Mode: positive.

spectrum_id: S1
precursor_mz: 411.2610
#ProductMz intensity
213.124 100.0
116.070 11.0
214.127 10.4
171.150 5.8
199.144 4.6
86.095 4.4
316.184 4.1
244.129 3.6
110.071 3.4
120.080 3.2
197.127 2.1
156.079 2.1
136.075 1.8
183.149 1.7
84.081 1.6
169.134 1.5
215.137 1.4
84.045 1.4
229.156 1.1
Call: Likely CC(C)C(N)C(=O)NC(C(=O)N1CCCC1C(=O)N1CCCC1C(=O)O)C(C)C or a close isomer (C20H34N4O5, [M+H]+). Class: Polypeptides. Confidence 0.77. RT = 1.5 min.
Annotated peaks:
  116.070 C5H10NO2+
  171.150 C9H19N2O+
  199.144 C10H19N2O2+
  213.124 C10H17N2O3+
Candidates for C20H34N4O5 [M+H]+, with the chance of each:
  CC(C)C(N)C(=O)NC(C(=O)N1CCCC1C(=O)N1CCCC1C(=O)O)C(C)C, p=0.77
  not listed, p=0.23

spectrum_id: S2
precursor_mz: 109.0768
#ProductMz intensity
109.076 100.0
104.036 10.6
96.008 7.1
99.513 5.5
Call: Ion formula probably C6H9N2+. A better scan would help confirm this. RT = 8.5 min

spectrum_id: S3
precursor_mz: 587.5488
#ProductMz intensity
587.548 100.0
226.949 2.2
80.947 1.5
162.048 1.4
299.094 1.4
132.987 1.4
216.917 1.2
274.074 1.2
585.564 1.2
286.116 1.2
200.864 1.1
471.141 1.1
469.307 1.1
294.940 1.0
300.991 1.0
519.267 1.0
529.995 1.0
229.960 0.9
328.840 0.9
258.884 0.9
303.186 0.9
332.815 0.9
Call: Ion formula probably C36H72N2NaO2+. This ion alone may not settle the call. RT = 9.7 min

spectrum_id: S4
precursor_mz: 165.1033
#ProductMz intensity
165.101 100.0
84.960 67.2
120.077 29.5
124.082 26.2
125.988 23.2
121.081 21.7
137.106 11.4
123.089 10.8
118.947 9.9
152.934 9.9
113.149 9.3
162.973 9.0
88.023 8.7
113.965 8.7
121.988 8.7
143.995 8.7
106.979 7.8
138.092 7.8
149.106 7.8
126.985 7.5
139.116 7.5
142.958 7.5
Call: Neutral losses: HCN to 138.092. By mass alone: 138.092 C8H12NO+. Formula: undetermined. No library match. RT = 10.5 min

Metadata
Source: Escherichia coli
MS platform: maXis 4G
Preparation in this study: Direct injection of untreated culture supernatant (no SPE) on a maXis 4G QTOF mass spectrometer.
Material: culture supernatant
Setting: American Gut bloom isolates
Method: direct injection, maXis 4G
Extract: untreated, no SPE
Dataset: AMG Bloom Attack untreated supernatant
Accession: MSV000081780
